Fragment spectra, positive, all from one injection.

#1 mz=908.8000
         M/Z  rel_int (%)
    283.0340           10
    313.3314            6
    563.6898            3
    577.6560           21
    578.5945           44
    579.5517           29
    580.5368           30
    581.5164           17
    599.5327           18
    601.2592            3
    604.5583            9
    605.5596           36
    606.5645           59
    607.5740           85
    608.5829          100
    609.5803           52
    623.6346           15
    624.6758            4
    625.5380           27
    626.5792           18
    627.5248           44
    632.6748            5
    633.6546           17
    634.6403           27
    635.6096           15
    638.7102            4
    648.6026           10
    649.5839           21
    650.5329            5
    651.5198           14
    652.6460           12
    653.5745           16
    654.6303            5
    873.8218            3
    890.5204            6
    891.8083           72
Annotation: Tentative composition C59H106NO5+. Retention time: 4210 s.

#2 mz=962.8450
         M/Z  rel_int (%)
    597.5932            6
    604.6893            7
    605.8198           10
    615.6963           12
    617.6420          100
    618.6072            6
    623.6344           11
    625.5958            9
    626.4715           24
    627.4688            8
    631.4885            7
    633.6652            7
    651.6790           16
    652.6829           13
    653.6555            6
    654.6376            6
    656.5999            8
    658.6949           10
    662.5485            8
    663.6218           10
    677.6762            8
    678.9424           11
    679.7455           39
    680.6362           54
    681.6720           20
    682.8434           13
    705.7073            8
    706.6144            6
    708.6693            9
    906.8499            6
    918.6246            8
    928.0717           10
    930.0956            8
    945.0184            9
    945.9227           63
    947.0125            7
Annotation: Tentative composition C63H112NO5+. Retention time: 4213 s.

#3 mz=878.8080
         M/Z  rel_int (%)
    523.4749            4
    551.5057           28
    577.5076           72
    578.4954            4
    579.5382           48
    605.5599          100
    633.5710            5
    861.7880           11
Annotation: Ion formula C55H108NO6+; adduct and structure open. This scan alone may not settle the call. Retention time: 4216 s.

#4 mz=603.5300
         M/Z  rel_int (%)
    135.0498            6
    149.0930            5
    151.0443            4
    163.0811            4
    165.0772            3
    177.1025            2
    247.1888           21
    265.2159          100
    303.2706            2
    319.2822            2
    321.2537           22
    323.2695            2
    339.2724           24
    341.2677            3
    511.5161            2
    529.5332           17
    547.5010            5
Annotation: Tentative composition C39H71O4+. This scan alone may not settle the call. Retention time: 4216 s.

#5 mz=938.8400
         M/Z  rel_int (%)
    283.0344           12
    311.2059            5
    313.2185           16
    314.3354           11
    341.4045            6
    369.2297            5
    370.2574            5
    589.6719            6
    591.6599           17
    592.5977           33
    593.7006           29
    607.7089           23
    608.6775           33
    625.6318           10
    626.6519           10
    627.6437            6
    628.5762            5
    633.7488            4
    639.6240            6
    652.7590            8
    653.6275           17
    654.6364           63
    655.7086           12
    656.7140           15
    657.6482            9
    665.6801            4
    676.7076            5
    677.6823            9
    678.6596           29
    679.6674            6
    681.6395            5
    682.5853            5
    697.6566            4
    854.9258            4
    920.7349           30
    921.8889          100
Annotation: Tentative composition C61H110NO5+. What was isolated is the M+2 isotope of that ion. Retention time: 4217 s.

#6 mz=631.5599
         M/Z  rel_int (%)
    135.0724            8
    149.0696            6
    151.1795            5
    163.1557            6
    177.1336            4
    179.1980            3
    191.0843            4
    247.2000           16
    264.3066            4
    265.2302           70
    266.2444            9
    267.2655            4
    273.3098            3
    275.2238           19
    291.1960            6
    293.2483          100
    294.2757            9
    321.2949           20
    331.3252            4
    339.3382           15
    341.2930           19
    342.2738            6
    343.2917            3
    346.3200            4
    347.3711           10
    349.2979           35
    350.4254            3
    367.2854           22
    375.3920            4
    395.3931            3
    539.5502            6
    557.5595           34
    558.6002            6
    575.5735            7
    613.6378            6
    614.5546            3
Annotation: Ion formula C41H75O4+; adduct and structure open. This scan alone may not settle the call. Retention time: 4219 s.

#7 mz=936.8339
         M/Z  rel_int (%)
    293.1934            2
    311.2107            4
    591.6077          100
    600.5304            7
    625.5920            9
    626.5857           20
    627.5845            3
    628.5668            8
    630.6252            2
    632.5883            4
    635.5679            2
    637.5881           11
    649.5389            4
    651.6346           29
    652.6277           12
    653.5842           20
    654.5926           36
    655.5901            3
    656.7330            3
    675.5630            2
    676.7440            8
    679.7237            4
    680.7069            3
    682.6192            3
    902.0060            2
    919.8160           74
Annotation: Tentative composition C61H110NO5+. This scan alone may not settle the call. Retention time: 4222 s.

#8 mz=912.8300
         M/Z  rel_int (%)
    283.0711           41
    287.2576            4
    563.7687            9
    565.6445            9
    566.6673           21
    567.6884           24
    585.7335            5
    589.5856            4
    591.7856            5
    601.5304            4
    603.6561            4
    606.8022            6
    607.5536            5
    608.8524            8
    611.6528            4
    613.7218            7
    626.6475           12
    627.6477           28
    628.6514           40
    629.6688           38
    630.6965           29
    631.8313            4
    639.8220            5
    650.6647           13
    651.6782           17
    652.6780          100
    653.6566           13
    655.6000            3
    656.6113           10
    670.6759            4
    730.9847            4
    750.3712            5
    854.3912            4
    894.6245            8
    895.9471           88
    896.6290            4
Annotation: Tentative composition C59H110NO5+. This scan alone may not settle the call. Retention time: 4232 s.

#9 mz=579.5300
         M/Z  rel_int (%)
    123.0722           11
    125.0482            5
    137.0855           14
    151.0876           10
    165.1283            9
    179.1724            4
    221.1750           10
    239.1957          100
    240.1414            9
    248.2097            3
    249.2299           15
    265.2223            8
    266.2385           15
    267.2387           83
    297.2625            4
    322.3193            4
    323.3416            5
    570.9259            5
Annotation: Ion formula C37H71O4+; adduct and structure open. This scan alone may not settle the call. Retention time: 4234 s.

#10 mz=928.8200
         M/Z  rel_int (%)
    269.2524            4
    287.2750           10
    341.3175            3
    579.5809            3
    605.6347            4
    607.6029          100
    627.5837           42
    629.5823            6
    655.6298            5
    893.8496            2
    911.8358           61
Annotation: Tentative composition C59H110NO6+. Retention time: 4238 s.

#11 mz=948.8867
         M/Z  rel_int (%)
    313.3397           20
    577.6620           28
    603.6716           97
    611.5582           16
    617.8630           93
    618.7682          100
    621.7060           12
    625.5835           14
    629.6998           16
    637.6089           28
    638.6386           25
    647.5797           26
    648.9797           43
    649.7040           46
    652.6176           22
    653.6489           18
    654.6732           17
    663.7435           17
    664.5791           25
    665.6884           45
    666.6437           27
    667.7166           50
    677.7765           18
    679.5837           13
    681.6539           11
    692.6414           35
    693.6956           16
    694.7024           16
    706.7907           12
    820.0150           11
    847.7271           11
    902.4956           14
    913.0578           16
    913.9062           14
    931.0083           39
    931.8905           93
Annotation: Ion formula C60H118NO6+; adduct and structure open. Retention time: 4240 s.

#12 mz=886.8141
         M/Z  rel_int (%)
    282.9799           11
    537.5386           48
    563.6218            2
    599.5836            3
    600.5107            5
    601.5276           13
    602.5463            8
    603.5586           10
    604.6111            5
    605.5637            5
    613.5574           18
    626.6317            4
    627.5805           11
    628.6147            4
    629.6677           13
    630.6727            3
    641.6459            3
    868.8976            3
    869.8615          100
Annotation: Tentative composition C57H108NO5+. This scan alone may not settle the call. Retention time: 4241 s.

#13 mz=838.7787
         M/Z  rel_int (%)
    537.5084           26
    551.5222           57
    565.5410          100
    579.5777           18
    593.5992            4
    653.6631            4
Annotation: Ion formula C52H104NO6+; adduct and structure open. Retention time: 4243 s.

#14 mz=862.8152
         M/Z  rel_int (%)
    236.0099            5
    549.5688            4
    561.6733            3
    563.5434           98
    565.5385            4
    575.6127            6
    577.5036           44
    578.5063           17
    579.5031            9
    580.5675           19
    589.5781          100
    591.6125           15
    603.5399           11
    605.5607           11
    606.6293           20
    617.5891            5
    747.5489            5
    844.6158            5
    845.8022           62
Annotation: Ion formula C55H108NO5+; adduct and structure open. Retention time: 4249 s.

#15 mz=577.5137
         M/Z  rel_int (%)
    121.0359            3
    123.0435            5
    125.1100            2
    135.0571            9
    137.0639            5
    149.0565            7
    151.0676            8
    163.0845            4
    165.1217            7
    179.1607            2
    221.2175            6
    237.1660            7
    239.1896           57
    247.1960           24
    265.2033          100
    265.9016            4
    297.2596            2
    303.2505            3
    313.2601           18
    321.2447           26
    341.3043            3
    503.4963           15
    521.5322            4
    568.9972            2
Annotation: Ion formula C37H69O4+; adduct and structure open. This scan alone may not settle the call. Retention time: 4250 s.

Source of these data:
Sample origin: Homo sapiens
Acquired on: LTQ Orbitrap Velos
Preparation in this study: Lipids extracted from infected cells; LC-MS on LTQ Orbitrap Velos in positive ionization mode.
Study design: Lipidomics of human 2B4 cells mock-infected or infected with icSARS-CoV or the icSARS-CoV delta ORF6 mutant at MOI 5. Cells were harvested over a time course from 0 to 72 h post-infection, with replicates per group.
Treatment: mock infection
Material: cells
Strain: 2B4
Dose: MOI 5
Time: 36 h post-infection
Method: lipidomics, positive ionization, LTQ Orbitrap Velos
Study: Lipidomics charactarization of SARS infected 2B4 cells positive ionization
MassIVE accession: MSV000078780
